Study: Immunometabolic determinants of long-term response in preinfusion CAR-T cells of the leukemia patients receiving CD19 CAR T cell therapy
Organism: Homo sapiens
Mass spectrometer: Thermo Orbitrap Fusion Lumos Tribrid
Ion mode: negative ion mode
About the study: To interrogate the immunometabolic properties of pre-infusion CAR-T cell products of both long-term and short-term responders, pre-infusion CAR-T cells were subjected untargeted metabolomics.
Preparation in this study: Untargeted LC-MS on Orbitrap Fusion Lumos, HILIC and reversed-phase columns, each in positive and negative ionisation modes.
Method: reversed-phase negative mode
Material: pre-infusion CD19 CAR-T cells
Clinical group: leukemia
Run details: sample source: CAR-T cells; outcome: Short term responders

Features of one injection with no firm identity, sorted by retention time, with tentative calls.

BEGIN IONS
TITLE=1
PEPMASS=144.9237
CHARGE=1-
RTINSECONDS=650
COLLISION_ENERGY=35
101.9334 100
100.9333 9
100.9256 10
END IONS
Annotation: Likely inorganic or metal-containing ion. (p = 0.80)

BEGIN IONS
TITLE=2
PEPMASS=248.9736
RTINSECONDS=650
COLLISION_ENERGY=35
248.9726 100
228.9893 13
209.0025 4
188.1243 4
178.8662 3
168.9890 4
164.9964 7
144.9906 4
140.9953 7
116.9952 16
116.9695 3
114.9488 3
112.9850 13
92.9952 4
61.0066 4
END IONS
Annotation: Likely iron adduct ion: FeC3H13O7S-. A better scan would help confirm this. (p = 0.69)

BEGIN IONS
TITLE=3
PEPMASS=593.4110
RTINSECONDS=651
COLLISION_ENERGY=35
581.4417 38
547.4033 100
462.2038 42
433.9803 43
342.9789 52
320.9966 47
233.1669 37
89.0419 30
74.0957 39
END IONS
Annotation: Neutral losses: CH2O2 to 547.4033. Fragments: 547.4033 C31H55N4O2S-, 89.0419 C4H9S-. Best ion formula, uncertain: C32H57N4O4S-. Some main peaks are unassigned, so the spectrum may be mixed.

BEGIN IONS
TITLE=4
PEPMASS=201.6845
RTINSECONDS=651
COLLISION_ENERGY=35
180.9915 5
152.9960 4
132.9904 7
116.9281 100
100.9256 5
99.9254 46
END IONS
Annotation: Likely inorganic or metal-containing ion. (p = 0.80) The spectrum may be mixed.

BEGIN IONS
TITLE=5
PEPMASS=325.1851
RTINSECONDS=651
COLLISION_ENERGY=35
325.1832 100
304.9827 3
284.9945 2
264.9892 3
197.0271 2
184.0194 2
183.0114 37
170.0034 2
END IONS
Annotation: Tentatively 4-dodecan-6-ylbenzenesulfonic acid, CCCCCCC(CCCCC)c1ccc(S(=O)(=O)O)cc1 or a related isomer (C18H30O3S, [M-H]-). A better scan would help confirm this. (p = 0.51).
Ranked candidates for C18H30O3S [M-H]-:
- 4-dodecan-3-ylbenzenesulfonic acid, CCCCCCCCCC(CC)c1ccc(S(=O)(=O)O)cc1: 0.30
- 4-dodecan-2-ylbenzenesulfonic acid, CCCCCCCCCCC(C)c1ccc(S(=O)(=O)O)cc1: 0.08
- 4-dodecan-6-ylbenzenesulfonic acid, CCCCCCC(CCCCC)c1ccc(S(=O)(=O)O)cc1: 0.03
- 4-(4,6,8-trimethylnonan-3-yl)benzenesulfonic acid, CCC(c1ccc(S(=O)(=O)O)cc1)C(C)CC(C)CC(C)C: 0.03
- something else: 0.56

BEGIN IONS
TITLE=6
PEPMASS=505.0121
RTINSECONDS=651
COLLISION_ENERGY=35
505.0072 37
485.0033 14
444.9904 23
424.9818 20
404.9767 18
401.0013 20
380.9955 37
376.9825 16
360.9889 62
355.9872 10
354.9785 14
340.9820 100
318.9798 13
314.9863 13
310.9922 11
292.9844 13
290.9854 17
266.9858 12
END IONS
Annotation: Likely inorganic or metal-containing ion. (p = 0.80)

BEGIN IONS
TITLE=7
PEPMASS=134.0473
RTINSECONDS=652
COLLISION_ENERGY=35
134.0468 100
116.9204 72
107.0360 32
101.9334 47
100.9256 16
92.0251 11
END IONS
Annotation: Neutral losses: HCN to 107.0360. Ion formula C5H4N5-; adduct and structure open.

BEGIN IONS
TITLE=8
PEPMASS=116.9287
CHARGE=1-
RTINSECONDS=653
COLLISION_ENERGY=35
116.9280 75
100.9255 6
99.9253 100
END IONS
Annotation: Likely inorganic or metal-containing ion. A better scan would help confirm this. (p = 0.78)
